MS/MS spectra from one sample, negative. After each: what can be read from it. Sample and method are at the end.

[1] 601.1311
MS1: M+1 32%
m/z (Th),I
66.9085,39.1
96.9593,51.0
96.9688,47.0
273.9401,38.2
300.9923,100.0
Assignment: Reads as inorganic or metal-containing ion. Confidence 0.65. Retention time: 128 s. Collision energy 40.

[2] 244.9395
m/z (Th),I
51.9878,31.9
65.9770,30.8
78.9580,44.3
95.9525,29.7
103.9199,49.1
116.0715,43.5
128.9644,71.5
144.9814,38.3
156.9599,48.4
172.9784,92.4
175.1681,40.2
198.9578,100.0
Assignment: Reads as inorganic or metal-containing ion. Confidence 0.65. The spectrum may be mixed. Retention time: 128 s. Collision energy 40.

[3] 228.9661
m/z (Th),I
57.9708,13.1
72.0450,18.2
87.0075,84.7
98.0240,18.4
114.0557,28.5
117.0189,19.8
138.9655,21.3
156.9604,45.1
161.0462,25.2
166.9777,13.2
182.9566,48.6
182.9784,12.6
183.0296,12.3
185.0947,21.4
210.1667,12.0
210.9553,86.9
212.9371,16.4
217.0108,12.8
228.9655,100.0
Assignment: Reads as inorganic or metal-containing ion. Confidence 0.80. The spectrum may be mixed. Retention time: 128 s. Collision energy 40.

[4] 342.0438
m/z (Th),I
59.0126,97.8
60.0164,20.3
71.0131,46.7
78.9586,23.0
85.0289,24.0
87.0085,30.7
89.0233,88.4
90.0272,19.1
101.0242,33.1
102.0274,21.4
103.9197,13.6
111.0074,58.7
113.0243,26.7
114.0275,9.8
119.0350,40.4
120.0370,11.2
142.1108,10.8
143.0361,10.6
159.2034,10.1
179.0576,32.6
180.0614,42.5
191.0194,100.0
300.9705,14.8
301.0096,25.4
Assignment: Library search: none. No confident formula. The spectrum may be mixed. Retention time: 128 s. Collision energy 40.

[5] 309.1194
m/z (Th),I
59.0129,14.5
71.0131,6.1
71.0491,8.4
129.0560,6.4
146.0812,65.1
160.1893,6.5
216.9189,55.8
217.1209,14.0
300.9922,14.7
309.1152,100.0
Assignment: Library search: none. No confident formula. The spectrum may be mixed. Retention time: 129 s. Collision energy 40.

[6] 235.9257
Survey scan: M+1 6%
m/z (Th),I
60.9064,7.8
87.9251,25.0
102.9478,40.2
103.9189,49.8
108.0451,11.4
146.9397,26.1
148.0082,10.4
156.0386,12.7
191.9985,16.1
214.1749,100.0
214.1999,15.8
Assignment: Reads as inorganic or metal-containing ion. This scan alone may not settle the call. Confidence 0.78. Retention time: 129 s. Collision energy 40.

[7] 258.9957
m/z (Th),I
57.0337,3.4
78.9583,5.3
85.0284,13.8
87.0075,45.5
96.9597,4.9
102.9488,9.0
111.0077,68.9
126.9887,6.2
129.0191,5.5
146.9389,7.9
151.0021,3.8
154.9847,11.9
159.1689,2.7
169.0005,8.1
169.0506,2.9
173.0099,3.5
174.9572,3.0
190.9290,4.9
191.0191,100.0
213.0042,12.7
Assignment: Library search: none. No confident formula. The spectrum may be mixed. Retention time: 129 s. Collision energy 40.

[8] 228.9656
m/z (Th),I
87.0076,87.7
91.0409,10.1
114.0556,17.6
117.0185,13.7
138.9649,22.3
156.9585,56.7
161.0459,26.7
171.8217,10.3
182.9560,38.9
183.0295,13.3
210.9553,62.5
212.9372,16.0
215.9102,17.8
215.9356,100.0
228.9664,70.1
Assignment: Reads as inorganic or metal-containing ion. Confidence 0.80. The spectrum may be mixed. Retention time: 130 s. Collision energy 40.

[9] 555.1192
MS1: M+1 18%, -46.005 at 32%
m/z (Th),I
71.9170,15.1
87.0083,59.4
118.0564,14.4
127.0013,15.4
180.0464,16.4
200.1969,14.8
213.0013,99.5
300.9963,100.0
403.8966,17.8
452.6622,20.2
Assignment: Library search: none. Formula candidates: C31H21F2N2O4S- 0.50. Under C31H21F2N2O4S-: assigned ions: 213.0013 C9H6FO3S-, 180.0464 C6H8F2NO3-, 127.0013 C6H4FS-, 87.0083 C3H3O3-. Retention time: 131 s. Collision energy 40.

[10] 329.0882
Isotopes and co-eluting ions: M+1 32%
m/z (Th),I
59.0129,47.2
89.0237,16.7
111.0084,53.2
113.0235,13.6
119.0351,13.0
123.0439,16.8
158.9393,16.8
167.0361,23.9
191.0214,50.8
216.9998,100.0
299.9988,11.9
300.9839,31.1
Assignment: Tentative composition C14H17O9-. This scan alone may not settle the call. Retention time: 131 s. Collision energy 40.

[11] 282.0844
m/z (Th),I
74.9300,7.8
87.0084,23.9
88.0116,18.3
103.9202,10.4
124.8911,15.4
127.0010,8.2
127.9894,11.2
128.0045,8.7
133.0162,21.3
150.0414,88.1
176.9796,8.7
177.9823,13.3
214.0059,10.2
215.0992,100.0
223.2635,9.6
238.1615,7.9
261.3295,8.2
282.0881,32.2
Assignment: Ion C10H12N5O5-, likely [M-H]- of C10H13N5O5; structure open. Some main peaks are unassigned, so the spectrum may be mixed. The spectrum may be mixed. Retention time: 132 s. Collision energy 40.

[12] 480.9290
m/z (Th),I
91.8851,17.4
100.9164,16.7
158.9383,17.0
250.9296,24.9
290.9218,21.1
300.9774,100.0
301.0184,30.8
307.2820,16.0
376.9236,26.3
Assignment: Reads as inorganic or metal-containing ion. Confidence 0.65. Retention time: 132 s. Collision energy 40.

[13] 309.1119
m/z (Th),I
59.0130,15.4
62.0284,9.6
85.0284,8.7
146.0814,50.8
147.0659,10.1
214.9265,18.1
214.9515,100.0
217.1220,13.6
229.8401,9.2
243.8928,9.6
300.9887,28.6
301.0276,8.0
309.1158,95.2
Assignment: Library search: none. No confident formula. The spectrum may be mixed. Retention time: 132 s. Collision energy 40.

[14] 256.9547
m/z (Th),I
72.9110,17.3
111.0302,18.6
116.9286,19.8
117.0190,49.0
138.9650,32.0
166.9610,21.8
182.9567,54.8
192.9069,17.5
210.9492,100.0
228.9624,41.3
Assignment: Reads as inorganic or metal-containing ion. Confidence 0.80. Retention time: 133 s. Collision energy 40.

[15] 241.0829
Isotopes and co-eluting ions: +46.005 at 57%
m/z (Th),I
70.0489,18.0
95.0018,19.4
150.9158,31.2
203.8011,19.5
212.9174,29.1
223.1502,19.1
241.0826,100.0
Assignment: Tentative composition C10H13N2O5-. This ion alone may not settle the call. Retention time: 133 s. Collision energy 40.

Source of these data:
Species: Triticum aestivum
MS platform: Thermo Q Exactive HF-X Orbitrap
Preparation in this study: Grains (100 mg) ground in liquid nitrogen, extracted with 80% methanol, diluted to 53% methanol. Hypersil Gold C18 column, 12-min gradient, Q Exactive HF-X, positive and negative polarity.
This injection: extract: 80% methanol; material: grain; strain: Zhoumai 22; method: negative polarity, C18; chromatography: Reversed phase; Thermo Hypersil GOLD C18 (100 x 2.1mm, 1.9um)
Study: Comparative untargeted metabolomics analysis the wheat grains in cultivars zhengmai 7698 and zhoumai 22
